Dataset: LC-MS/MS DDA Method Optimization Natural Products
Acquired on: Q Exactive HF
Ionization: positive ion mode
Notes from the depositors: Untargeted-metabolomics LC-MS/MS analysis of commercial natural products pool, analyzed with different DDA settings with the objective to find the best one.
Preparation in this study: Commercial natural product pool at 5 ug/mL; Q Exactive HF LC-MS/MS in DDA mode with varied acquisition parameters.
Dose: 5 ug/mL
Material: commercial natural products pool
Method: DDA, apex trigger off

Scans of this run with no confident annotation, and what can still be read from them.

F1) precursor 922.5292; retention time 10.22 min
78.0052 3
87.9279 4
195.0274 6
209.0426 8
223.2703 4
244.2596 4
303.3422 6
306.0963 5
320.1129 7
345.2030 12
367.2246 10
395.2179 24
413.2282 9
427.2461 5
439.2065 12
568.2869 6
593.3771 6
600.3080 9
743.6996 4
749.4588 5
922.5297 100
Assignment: Composition C50H77NNaO13+; not identified further.
Assigned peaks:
  195.0274: C7H8NaO5+
  209.0426: C8H10NaO5+
  306.0963: C13H17NNaO6+
  320.1129: C16H18NO6+
  367.2246: C22H32NaO3+
  413.2282: C32H29+
  427.2461: C24H36NaO5+
  439.2065: C33H27O+
  568.2869: C27H45NaO11+•
  600.3080: C35H45NaO7+•
  922.5297: C50H77NNaO13+ (precursor)

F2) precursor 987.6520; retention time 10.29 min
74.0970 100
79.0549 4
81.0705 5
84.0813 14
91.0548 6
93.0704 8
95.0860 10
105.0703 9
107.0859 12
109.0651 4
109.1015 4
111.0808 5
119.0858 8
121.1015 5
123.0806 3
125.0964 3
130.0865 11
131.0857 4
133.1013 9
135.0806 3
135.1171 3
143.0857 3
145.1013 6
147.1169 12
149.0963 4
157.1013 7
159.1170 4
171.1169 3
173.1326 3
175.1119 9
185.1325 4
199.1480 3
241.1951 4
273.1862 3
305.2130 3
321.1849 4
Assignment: Tentatively CCOC1CCC(CC(C)C2CC(=O)C(C)C=C(C)C(OCC)C(OC)C(=O)C(C)CC(C)C=CC=CC=C(C)C(OC)CC3CCC(C)C(O)(O3)C(=O)C(=O)N3CCCCC3C(=O)O2)CC1OC or a related isomer (C55H87NO13, [M+NH4]+).
Structure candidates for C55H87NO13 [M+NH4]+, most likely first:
  6% CCCCOC1CCC(CC(C)C2CC(=O)C(C)C=C(C)C(O)C(OC)C(=O)C(C)CC(C)C=CC=CC=C(C)C(OC)CC3CCC(C)C(O)(O3)C(=O)C(=O)N3CCCCC3C(=O)O2)CC1OC
  6% CCOC1CCC(CC(C)C2CC(=O)C(C)C=C(C)C(OCC)C(OC)C(=O)C(C)CC(C)C=CC=CC=C(C)C(OC)CC3CCC(C)C(O)(O3)C(=O)C(=O)N3CCCCC3C(=O)O2)CC1OC
  5% C=C1C(C)CC(C)C=CC=CC=C(C)C(OC)CC2CCC(C)C(O)(O2)C(=O)C(=O)N2CCCCC2C(=O)OC(C(C)CC2CCC(OCCOC)C(OC)C2)CC(=O)C(C)C=C(C)C(O)C1OC
  4% CCCOC1CCC(CC(C)C2CC(=O)C(C)C=C(C)C(OC)C(OC)C(=O)C(C)CC(C)C=CC=CC=C(C)C(OC)CC3CCC(C)C(O)(O3)C(=O)C(=O)N3CCCCC3C(=O)O2)CC1OC
  79% not listed
Assigned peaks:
  74.0970: C4H12N+
  81.0705: C6H9+
  84.0813: C5H10N+
  91.0548: C7H7+
  93.0704: C7H9+
  95.0860: C7H11+
  105.0703: C8H9+
  107.0859: C8H11+
  109.0651: C7H9O+
  111.0808: C7H11O+
  119.0858: C9H11+
  121.1015: C9H13+
  130.0865: C6H12NO2+
  131.0857: C10H11+
  133.1013: C10H13+
  145.1013: C11H13+
  147.1169: C11H15+
  149.0963: C10H13O+
  157.1013: C12H13+
  159.1170: C12H15+
  175.1119: C12H15O+
  241.1951: C18H25+

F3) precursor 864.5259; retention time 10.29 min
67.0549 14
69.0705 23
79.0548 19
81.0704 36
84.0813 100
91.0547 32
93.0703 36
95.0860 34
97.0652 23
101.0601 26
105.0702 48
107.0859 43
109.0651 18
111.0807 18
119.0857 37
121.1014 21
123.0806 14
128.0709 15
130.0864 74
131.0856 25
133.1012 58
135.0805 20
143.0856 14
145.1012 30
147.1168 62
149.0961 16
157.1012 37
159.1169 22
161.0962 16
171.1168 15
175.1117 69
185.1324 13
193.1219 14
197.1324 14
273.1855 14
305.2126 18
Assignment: Best ion formula, uncertain: C50H74NO11+.
Structure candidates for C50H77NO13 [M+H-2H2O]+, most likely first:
  17% COC1CC(CC(C)C2CC(=O)C(C)C=C(C)C(O)C(OC)C(=O)C(C)CC(C)C=CC=CC=C(C)C(O)CC3CCC(C)C(O)(O3)C(=O)C(=O)N3CCCCC3C(=O)O2)CCC1O
  3% 41-O-demethylrapamycin, COC1CC2CCC(C)C(O)(O2)C(=O)C(=O)N2CCCCC2C(=O)OC(C(C)CC2CCC(O)C(O)C2)CC(=O)C(C)C=C(C)C(O)C(OC)C(=O)C(C)CC(C)C=CC=CC=C1C
  80% not listed
Assigned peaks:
  67.0549: C5H7+
  69.0705: C5H9+
  79.0548: C6H7+
  81.0704: C6H9+
  84.0813: C5H10N+
  91.0547: C7H7+
  93.0703: C7H9+
  95.0860: C7H11+
  97.0652: C6H9O+
  101.0601: C5H9O2+
  105.0702: C8H9+
  107.0859: C8H11+
  109.0651: C7H9O+
  111.0807: C7H11O+
  119.0857: C9H11+
  121.1014: C9H13+
  123.0806: C8H11O+
  128.0709: C6H10NO2+
  130.0864: C6H12NO2+
  131.0856: C10H11+
  133.1012: C10H13+
  135.0805: C9H11O+
  143.0856: C11H11+
  145.1012: C11H13+
  147.1168: C11H15+
  149.0961: C10H13O+
  157.1012: C12H13+
  159.1169: C12H15+
  161.0962: C11H13O+
  171.1168: C13H15+
  175.1117: C12H15O+
  185.1324: C14H17+
  193.1219: C12H17O2+
  197.1324: C15H17+
  273.1855: C18H25O2+
  305.2126: C19H29O3+

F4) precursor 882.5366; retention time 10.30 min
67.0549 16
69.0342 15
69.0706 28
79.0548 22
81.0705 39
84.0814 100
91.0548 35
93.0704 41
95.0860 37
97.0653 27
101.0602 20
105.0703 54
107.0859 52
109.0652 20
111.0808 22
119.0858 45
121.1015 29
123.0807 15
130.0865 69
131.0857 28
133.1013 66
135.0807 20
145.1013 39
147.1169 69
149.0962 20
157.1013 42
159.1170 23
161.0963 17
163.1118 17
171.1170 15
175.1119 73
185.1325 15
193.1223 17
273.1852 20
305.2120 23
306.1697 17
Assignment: Best ion formula, uncertain: C50H76NO12+.
Structure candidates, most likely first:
  18% COC1CC(CC(C)C2CC(=O)C(C)=CC(C)C(O)C(OC)C(=O)C(C)CC(C)C=CC=CC=C(C)C(O)CC3CCC(C)C(O)(O3)C(=O)C(=O)N3CCCCC3C(=O)O2)CCC1O as [M+H-H2O]+
  5% COC1CC(CC(C)C2CC(=O)C(C)C=C(C)C(O)C(OC)C(=O)C(C)CC(C)C=CC=CC=C(C)C=CC3CCC(C)C(O)(O3)C(=O)C(=O)N3CCCCC3C(=O)O2)CCC1O as [M+H]+
  3% 41-O-demethylrapamycin, COC1CC2CCC(C)C(O)(O2)C(=O)C(=O)N2CCCCC2C(=O)OC(C(C)CC2CCC(O)C(O)C2)CC(=O)C(C)C=C(C)C(O)C(OC)C(=O)C(C)CC(C)C=CC=CC=C1C as [M+H-H2O]+
  74% not listed
Assigned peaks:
  67.0549: C5H7+
  69.0342: C4H5O+
  69.0706: C5H9+
  79.0548: C6H7+
  81.0705: C6H9+
  84.0814: C5H10N+
  91.0548: C7H7+
  93.0704: C7H9+
  95.0860: C7H11+
  97.0653: C6H9O+
  101.0602: C5H9O2+
  105.0703: C8H9+
  107.0859: C8H11+
  109.0652: C7H9O+
  111.0808: C7H11O+
  119.0858: C9H11+
  121.1015: C9H13+
  123.0807: C8H11O+
  130.0865: C6H12NO2+
  131.0857: C10H11+
  133.1013: C10H13+
  135.0807: C9H11O+
  145.1013: C11H13+
  147.1169: C11H15+
  149.0962: C10H13O+
  157.1013: C12H13+
  159.1170: C12H15+
  161.0963: C11H13O+
  163.1118: C11H15O+
  171.1170: C13H15+
  175.1119: C12H15O+
  185.1325: C14H17+
  193.1223: C12H17O2+
  273.1852: C18H25O2+
  305.2120: C19H29O3+
  306.1697: C17H24NO4+

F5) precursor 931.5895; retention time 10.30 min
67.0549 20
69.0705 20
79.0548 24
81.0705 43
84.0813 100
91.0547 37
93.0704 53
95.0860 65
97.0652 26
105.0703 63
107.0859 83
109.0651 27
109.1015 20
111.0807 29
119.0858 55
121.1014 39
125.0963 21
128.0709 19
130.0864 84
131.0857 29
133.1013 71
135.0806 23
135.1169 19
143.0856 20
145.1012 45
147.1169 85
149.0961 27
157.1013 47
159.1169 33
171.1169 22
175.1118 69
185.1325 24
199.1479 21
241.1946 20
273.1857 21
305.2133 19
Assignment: Likely Rapamycin, COC1CC2CCC(C)C(O)(O2)C(=O)C(=O)N2CCCCC2C(=O)OC(C(C)CC2CCC(O)C(OC)C2)CC(=O)C(C)C=C(C)C(O)C(OC)C(=O)C(C)CC(C)C=CC=CC=C1C (C51H79NO13, [M+NH4]+). Likely class: Peptidomimetics.
Structure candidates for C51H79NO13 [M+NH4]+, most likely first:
  78% Rapamycin, COC1CC2CCC(C)C(O)(O2)C(=O)C(=O)N2CCCCC2C(=O)OC(C(C)CC2CCC(O)C(OC)C2)CC(=O)C(C)C=C(C)C(O)C(OC)C(=O)C(C)CC(C)C=CC=CC=C1C
  4% Seco Rapamycin, COC(CC1CCC(C)C(O)(C(=O)C(=O)N2CCCCC2C(=O)O)O1)C(C)=CC=CC=CC(C)CC(C)C(=O)C(OC)C(O)C(C)=CC(C)C(=O)C=CC(C)CC1CCC(O)C(OC)C1
  18% not listed
Assigned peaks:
  67.0549: C5H7+
  69.0705: C5H9+
  79.0548: C6H7+
  81.0705: C6H9+
  84.0813: C5H10N+ tetrahydropyridinium (piperidine type)
  91.0547: C7H7+
  93.0704: C7H9+
  95.0860: C7H11+
  97.0652: C6H9O+
  105.0703: C8H9+
  107.0859: C8H11+
  109.0651: C7H9O+
  109.1015: C8H13+
  111.0807: C7H11O+
  119.0858: C9H11+
  121.1014: C9H13+
  125.0963: C8H13O+
  128.0709: C6H10NO2+
  130.0864: C6H12NO2+
  131.0857: C10H11+
  133.1013: C10H13+
  135.0806: C9H11O+
  135.1169: C10H15+
  143.0856: C11H11+
  145.1012: C11H13+
  147.1169: C11H15+
  149.0961: C10H13O+
  157.1013: C12H13+
  159.1169: C12H15+
  171.1169: C13H15+
  175.1118: C12H15O+
  185.1325: C14H17+
  199.1479: C15H19+
  241.1946: C18H25+
  273.1857: C18H25O2+

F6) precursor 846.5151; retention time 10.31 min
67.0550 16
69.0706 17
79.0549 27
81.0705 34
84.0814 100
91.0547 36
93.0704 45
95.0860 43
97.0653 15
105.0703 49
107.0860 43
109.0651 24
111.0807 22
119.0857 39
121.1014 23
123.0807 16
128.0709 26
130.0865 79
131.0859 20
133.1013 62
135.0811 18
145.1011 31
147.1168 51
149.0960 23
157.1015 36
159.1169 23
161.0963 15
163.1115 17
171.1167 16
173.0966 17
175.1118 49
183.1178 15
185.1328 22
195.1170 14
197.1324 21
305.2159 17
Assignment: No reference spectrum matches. No formula scored well. Small ions: 171.1167 C13H15+, 159.1169 C12H15+, 157.1015 C12H13+, 149.0960 C10H13O+, 147.1168 C11H15+, 145.1011 C11H13+, 135.0811 C9H11O+, 133.1013 C10H13+, 131.0859 C10H11+, 130.0865 C6H12NO2+, 128.0709 C6H10NO2+, 123.0807 C8H11O+, 121.1014 C9H13+, 119.0857 C9H11+, 111.0807 C7H11O+, 109.0651 C7H9O+, 107.0860 C8H11+, 105.0703 C8H9+, 97.0653 C6H9O+, 95.0860 C7H11+, 93.0704 C7H9+, 91.0547 C7H7+, 84.0814 C5H10N+, 81.0705 C6H9+.

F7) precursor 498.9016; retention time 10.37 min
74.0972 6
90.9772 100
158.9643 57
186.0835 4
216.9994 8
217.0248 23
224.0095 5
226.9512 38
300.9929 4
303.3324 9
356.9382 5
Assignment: Likely salt cluster ion: C7H3O10F6Na6+.

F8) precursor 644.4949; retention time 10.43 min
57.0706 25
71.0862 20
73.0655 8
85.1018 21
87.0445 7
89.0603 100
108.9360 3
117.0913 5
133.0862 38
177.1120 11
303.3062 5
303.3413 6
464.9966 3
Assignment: Tentatively CCCCCCCCCCCCOCCOCCOCCOCCOCCOCCOCCOCCOCCOCCO or a related isomer (C32H66O11, [M+NH4]+). Likely class: Organooxygen compounds.
Structure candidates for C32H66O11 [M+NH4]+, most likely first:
  53% CCCCCCCCCCCCOCCOCCOCCOCCOCCOCCOCCOCCOCCOCCO
  47% not listed
Assigned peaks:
  57.0706: C4H9+
  71.0862: C5H11+
  73.0655: C4H9O+
  85.1018: C6H13+
  87.0445: C4H7O2+
  89.0603: C4H9O2+
  117.0913: C6H13O2+
  133.0862: C6H13O3+
  177.1120: C8H17O4+

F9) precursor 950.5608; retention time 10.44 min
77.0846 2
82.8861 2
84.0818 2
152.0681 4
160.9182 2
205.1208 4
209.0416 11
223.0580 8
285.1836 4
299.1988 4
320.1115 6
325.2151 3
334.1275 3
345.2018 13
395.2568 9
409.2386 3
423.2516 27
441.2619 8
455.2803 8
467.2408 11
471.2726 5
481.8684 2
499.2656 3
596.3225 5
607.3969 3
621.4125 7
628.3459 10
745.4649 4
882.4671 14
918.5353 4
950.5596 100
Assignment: Likely formula C52H81NO13 ([M+Na]+, ion C52H81NNaO13+).
Structure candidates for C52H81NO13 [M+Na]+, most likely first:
  5% COC1CC2CCC(C)C(O)(O2)C(=O)C(=O)N2CCCCC2C(=O)OC(C(C)CC2CCC(O)C(OC)C2)CC(=O)C(C)C=C(C)C(OC)C(OC)C(=O)C(C)CC(C)C=CC=CC=C1C
  4% COC1CC2CCC(C)C(O)(O2)C(=O)C(=O)N2CCCCC2C(=O)OC(C(C)CC2CCC(O)C(OC)C2)CC(=O)C(C)=CC(C)C(O)C(OC)C(=O)C(C)CCC(C)C=CC=CC=C1C
  3% Homorapamycin B, CCC1C=CC=CC=C(C)C(OC)CC2CCC(C)C(O)(O2)C(=O)C(=O)N2CCCCC2C(=O)OC(C(C)CC2CCC(O)C(OC)C2)CC(=O)C(C)C=C(C)C(O)C(OC)C(=O)C(C)C1
  88% not listed
Assigned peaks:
  84.0818: C5H10N+
  152.0681: C6H11NNaO2+
  205.1208: C11H18NaO2+
  209.0416: C8H10NaO5+
  223.0580: C9H12NaO5+
  285.1836: C17H26NaO2+
  299.1988: C18H28NaO2+
  320.1115: C14H19NNaO6+
  325.2151: C20H30NaO2+
  334.1275: C15H21NNaO6+
  395.2568: C24H36NaO3+
  409.2386: C26H33O4+
  423.2516: C25H36NaO4+
  441.2619: C25H38NaO5+
  455.2803: C28H39O5+
  467.2408: C26H36NaO6+
  471.2726: C26H40NaO6+
  596.3225: C34H46NO8+
  607.3969: C36H56NaO6+
  621.4125: C37H58NaO6+
  628.3459: C33H51NNaO9+
  745.4649: C44H66NaO8+
  918.5353: C51H77NNaO12+ (loss of CH4O)
  950.5596: C52H81NNaO13+ (precursor)

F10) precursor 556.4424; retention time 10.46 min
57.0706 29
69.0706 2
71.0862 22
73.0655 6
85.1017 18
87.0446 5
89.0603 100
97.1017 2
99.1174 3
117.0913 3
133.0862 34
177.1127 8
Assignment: [M+NH4]+ of C28H58O9; probably Octaethylene glycol monododecyl ether, CCCCCCCCCCCCOCCOCCOCCOCCOCCOCCOCCOCCO or a near isomer.
Structure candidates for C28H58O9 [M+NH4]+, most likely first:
  74% Octaethylene glycol monododecyl ether, CCCCCCCCCCCCOCCOCCOCCOCCOCCOCCOCCOCCO
  26% not listed
Assigned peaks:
  57.0706: C4H9+
  71.0862: C5H11+
  73.0655: C4H9O+
  85.1017: C6H13+
  87.0446: C4H7O2+
  89.0603: C4H9O2+
  133.0862: C6H13O3+
  177.1127: C8H17O4+

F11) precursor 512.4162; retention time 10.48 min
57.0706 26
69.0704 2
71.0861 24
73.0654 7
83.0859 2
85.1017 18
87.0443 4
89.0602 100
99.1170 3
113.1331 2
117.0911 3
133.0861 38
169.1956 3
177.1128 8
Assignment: Tentatively Dodecylheptaglycol, CCCCCCCCCCCCOCCOCCOCCOCCOCCOCCOCCO or a related isomer (C26H54O8, [M+NH4]+). Likely class: Organooxygen compounds.
Structure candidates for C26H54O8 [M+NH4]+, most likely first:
  53% Dodecylheptaglycol, CCCCCCCCCCCCOCCOCCOCCOCCOCCOCCOCCO
  47% not listed
Assigned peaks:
  57.0706: C4H9+
  71.0861: C5H11+
  73.0654: C4H9O+
  85.1017: C6H13+
  89.0602: C4H9O2+
  133.0861: C6H13O3+
  177.1128: C8H17O4+

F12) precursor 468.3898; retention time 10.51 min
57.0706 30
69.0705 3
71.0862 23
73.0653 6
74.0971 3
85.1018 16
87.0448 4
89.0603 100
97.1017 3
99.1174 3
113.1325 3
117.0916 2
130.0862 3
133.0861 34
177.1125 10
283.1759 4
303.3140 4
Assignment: Tentatively Hexaethylene glycol monododecyl ether, CCCCCCCCCCCCOCCOCCOCCOCCOCCOCCO or a related isomer (C24H50O7, [M+NH4]+). Likely class: Organooxygen compounds.
Structure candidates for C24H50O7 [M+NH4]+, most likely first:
  56% Hexaethylene glycol monododecyl ether, CCCCCCCCCCCCOCCOCCOCCOCCOCCOCCO
  44% not listed
Assigned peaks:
  57.0706: C4H9+
  71.0862: C5H11+
  73.0653: C4H9O+
  85.1018: C6H13+
  87.0448: C4H7O2+
  283.1759: C12H27O7+ (loss of C12H27N)

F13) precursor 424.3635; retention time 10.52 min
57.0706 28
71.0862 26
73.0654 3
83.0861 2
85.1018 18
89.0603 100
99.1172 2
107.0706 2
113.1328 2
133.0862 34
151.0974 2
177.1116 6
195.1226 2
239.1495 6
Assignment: Tentatively Laureth-5, CCCCCCCCCCCCOCCOCCOCCOCCOCCO or a related isomer (C22H46O6, [M+NH4]+). Likely class: Organooxygen compounds.
Structure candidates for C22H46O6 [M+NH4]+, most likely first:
  69% Laureth-5, CCCCCCCCCCCCOCCOCCOCCOCCOCCO
  7% CCCCCC(C)CCCCCOCCOCCOCCOCCOCCO
  6% CCCCCCCCC(C)CCOCCOCCOCCOCCOCCO
  3% CCCCCCC(C)CCCCOCCOCCOCCOCCOCCO
  15% not listed
Assigned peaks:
  57.0706: C4H9+
  71.0862: C5H11+
  85.1018: C6H13+
  239.1495: C10H23O6+ (loss of C12H27N)

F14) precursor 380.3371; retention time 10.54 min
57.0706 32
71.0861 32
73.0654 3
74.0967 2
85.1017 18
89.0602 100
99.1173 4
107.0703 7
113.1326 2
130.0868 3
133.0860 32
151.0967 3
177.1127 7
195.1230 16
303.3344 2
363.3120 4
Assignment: [M+NH4]+ of C20H42O5; probably 3,6,9,12-Tetraoxatetracosan-1-ol, CCCCCCCCCCCCOCCOCCOCCOCCO or a near isomer. Likely class: Organooxygen compounds.
Structure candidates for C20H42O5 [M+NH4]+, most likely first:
  81% 3,6,9,12-Tetraoxatetracosan-1-ol, CCCCCCCCCCCCOCCOCCOCCOCCO
  5% 2-[2-[2-[2-(5-methylundecoxy)ethoxy]ethoxy]ethoxy]ethanol, CCCCCCC(C)CCCCOCCOCCOCCOCCO
  14% not listed
Assigned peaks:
  57.0706: C4H9+
  71.0861: C5H11+
  85.1017: C6H13+
  99.1173: C7H15+
  107.0703: C4H11O3+
  195.1230: C8H19O5+ (loss of C12H27N)

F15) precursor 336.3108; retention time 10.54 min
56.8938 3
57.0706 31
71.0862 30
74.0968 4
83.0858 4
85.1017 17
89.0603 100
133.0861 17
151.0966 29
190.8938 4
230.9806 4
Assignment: [M+NH4]+ of C18H38O4; probably Triethylene Glycol Monododecyl Ether, CCCCCCCCCCCCOCCOCCOCCO or a near isomer. Likely class: Organooxygen compounds.
Structure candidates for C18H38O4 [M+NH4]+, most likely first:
  77% Triethylene Glycol Monododecyl Ether, CCCCCCCCCCCCOCCOCCOCCO
  3% 2-[2-[2-(10-methylundecoxy)ethoxy]ethoxy]ethanol, CC(C)CCCCCCCCCOCCOCCOCCO
  20% not listed
Assigned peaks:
  57.0706: C4H9+
  71.0862: C5H11+
  85.1017: C6H13+
  151.0966: C6H15O4+ (loss of C12H27N)

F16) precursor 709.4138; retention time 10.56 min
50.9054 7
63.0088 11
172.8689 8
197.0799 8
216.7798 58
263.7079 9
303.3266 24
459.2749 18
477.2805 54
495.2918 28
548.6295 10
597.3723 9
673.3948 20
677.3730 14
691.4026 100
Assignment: Best ion formula, uncertain: C36H62NaO12+. This scan alone may not settle the call.
